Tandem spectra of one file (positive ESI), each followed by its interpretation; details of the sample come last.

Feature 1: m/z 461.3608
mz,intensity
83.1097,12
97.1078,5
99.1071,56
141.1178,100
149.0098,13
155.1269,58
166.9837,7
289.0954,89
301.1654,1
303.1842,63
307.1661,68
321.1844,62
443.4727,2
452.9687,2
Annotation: Composition C29H49O4+; not identified further. This scan alone may not settle the call. Much of the strong signal is not assigned to this ion. RT 957 s.

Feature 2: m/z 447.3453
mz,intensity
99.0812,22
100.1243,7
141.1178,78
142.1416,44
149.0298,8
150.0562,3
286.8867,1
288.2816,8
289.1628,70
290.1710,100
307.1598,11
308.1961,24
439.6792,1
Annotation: Best ion formula, uncertain: C28H47O4+. This scan alone may not settle the call. Much of the strong signal is not assigned to this ion. RT 960 s.

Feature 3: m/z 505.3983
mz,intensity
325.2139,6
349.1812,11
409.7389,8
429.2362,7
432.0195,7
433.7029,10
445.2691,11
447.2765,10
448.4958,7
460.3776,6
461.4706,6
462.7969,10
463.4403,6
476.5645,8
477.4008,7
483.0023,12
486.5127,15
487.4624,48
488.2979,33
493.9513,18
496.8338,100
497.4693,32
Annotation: Best ion formula, uncertain: C30H53N2O4+. This scan alone may not settle the call. Much of the strong signal is not assigned to this ion. RT 960 s.

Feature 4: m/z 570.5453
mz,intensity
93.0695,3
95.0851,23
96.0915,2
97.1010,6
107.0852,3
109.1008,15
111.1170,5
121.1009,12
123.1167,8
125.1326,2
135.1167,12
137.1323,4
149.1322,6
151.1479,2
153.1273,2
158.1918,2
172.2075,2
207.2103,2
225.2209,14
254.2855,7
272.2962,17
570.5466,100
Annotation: Low-mass fragments fit 153.1273 C10H17O+, 151.1479 C11H19+, 149.1322 C11H17+, 137.1323 C10H17+, 135.1167 C10H15+, 125.1326 C9H17+, 123.1167 C9H15+, 121.1009 C9H13+, 111.1170 C8H15+, 109.1008 C8H13+, 107.0852 C8H11+, 97.1010 C7H13+, 95.0851 C7H11+, 93.0695 C7H9+. Formula: undetermined. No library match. RT 961 s.

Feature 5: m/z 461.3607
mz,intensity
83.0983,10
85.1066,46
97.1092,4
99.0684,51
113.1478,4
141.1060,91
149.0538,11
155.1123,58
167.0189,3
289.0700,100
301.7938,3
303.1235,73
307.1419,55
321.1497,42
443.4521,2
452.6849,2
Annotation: Best ion formula, uncertain: C29H49O4+. This scan alone may not settle the call. Much of the strong signal is not assigned to this ion. RT 965 s.

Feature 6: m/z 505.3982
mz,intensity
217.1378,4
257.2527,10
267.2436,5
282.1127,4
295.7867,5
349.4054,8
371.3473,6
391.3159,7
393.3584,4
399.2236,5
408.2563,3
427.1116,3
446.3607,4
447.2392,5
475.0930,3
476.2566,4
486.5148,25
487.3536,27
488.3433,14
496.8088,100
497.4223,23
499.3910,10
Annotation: Best ion formula, uncertain: C30H53N2O4+. This scan alone may not settle the call. Much of the strong signal is not assigned to this ion. RT 971 s.

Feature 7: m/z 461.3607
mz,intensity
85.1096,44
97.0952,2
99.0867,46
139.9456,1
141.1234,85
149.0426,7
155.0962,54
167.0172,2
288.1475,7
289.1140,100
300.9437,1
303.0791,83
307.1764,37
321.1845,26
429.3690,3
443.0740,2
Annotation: Best ion formula, uncertain: C29H49O4+. This scan alone may not settle the call. Much of the strong signal is not assigned to this ion. RT 975 s.

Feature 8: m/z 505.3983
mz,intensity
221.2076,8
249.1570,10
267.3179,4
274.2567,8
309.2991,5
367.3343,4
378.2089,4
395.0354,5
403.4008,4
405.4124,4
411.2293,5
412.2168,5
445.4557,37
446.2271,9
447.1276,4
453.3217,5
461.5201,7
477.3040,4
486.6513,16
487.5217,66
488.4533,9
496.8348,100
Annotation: Best ion formula, uncertain: C30H53N2O4+. This scan alone may not settle the call. Much of the strong signal is not assigned to this ion. RT 982 s.

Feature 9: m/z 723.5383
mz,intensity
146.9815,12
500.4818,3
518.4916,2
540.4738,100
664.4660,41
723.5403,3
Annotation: Tentatively the lipid SM 34:2;O2 (C39H77N2O6P, [M+Na]+). (p = 0.55). RT 982 s.
Peak assignments: 723.5403 = C39H77N2NaO6P+ (precursor) | 664.4660 = C36H68NNaO6P+ (C3H9N lost) | 540.4738 = C34H63NNaO2+ | 146.9815 = C2H5NaO4P+

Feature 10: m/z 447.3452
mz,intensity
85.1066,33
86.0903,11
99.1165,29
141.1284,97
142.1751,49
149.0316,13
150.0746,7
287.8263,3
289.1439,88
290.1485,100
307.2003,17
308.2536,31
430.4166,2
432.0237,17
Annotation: Best ion formula, uncertain: C28H47O4+. This scan alone may not settle the call. Much of the strong signal is not assigned to this ion. RT 986 s.

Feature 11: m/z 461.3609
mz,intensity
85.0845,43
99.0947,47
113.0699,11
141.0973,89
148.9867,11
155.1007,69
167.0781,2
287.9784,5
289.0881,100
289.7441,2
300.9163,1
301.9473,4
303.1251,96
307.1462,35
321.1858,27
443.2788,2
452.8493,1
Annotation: Composition C29H49O4+; not identified further. This scan alone may not settle the call. Much of the strong signal is not assigned to this ion. RT 992 s.

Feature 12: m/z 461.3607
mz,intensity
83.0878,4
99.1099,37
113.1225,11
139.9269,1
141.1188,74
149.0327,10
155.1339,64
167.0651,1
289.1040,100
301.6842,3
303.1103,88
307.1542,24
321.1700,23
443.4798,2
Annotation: Best ion formula, uncertain: C29H49O4+. This scan alone may not settle the call. Much of the strong signal is not assigned to this ion. RT 1001 s.

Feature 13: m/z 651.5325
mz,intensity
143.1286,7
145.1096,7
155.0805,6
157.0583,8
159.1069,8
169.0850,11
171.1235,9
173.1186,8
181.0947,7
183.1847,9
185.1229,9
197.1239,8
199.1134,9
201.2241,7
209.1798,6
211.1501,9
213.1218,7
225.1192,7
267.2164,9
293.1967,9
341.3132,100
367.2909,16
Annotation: Composition C43H71O4+; not identified further. This scan alone may not settle the call. Much of the strong signal is not assigned to this ion. RT 1002 s.

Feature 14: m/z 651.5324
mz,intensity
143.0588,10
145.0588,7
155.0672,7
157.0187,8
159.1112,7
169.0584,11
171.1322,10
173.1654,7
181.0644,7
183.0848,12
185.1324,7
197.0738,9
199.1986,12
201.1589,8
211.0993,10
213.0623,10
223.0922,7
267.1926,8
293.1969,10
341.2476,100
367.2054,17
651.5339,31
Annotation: Likely formula C43H72O5 ([M+H-H2O]+, ion C43H71O4+). This scan alone may not settle the call. (p = 0.88). RT 1010 s.
Peak assignments: 651.5339 = C43H71O4+ (precursor) | 341.2476 = C23H33O2+ | 185.1324 = C14H17+ | 181.0644 = C13H9O+

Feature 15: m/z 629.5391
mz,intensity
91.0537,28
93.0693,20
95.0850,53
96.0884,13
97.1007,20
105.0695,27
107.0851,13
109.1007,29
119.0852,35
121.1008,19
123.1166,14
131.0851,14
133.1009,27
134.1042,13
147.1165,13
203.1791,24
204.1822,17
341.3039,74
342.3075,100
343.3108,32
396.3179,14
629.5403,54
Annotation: Best ion formula, uncertain: C41H71O4+. The selected precursor is its M+2 isotope peak. (p = 0.66). RT 1027 s.

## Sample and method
Organism: Homo sapiens
Acquired on: LTQ Velos ETD
Material: blood plasma
Method: LC-MS/MS lipidomics positive mode
Clinical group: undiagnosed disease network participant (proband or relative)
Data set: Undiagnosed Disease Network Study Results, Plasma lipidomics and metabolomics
